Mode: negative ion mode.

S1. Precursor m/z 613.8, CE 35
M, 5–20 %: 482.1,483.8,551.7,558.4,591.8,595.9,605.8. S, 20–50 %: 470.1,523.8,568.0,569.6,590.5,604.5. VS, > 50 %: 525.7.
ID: Likely inorganic or metal-containing ion. The spectrum may be mixed. RT = 345 s

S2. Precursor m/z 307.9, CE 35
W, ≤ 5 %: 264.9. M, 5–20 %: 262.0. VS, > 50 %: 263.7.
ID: Likely inorganic or metal-containing ion. RT = 363 s

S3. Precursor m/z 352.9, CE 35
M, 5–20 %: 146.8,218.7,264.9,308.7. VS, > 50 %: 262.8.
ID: Likely inorganic or metal-containing ion. RT = 365 s

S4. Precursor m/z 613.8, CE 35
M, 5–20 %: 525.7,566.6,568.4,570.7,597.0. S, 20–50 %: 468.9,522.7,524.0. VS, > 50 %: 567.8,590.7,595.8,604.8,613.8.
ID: Likely inorganic or metal-containing ion. The spectrum may be mixed. RT = 393 s

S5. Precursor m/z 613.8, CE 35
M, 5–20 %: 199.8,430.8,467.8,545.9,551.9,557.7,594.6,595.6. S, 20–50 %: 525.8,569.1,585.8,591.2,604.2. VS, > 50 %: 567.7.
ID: Likely inorganic or metal-containing ion. The spectrum may be mixed. RT = 396 s

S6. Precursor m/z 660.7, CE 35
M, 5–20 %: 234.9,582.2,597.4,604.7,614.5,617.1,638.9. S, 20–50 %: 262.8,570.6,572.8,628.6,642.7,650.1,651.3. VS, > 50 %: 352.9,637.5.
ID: Likely inorganic or metal-containing ion. RT = 396 s

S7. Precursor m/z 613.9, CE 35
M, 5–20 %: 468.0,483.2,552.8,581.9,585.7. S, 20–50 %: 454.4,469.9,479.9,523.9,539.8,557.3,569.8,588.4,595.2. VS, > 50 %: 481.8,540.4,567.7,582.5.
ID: Likely inorganic or metal-containing ion. The spectrum may be mixed. RT = 410 s

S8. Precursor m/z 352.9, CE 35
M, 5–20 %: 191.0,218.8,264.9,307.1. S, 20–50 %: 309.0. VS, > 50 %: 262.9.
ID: Likely inorganic or metal-containing ion. RT = 419 s

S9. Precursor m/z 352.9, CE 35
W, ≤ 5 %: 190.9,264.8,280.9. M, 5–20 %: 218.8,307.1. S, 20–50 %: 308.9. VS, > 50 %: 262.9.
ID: Likely inorganic or metal-containing ion. RT = 422 s

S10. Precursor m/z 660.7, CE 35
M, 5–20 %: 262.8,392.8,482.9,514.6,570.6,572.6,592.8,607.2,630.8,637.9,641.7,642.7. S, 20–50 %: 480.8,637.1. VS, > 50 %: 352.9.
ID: Likely inorganic or metal-containing ion. RT = 425 s

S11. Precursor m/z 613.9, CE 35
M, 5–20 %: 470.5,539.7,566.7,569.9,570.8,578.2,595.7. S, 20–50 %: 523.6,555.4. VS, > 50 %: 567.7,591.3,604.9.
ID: Likely inorganic or metal-containing ion. The spectrum may be mixed. RT = 459 s

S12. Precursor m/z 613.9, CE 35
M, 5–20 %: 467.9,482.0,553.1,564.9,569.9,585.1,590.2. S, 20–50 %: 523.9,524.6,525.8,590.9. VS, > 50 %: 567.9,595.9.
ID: Likely inorganic or metal-containing ion. The spectrum may be mixed. RT = 462 s

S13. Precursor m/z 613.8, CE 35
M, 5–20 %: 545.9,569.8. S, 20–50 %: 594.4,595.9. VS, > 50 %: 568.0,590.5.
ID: Likely inorganic or metal-containing ion. The spectrum may be mixed. RT = 464 s

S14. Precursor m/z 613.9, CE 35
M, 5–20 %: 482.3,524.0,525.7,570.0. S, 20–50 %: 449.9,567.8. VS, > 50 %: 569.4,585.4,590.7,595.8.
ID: Likely inorganic or metal-containing ion. The spectrum may be mixed. RT = 467 s

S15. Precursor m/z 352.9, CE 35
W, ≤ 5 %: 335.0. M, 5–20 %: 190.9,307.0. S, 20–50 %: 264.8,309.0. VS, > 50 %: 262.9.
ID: Likely inorganic or metal-containing ion. RT = 469 s

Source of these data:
Listed for the study as a whole: food metagenome, blank sample
Instrument: LTQ-FT (Thermo Fisher Scientific)
Sample metadata: food: Tofu; organism: food metagenome
Title: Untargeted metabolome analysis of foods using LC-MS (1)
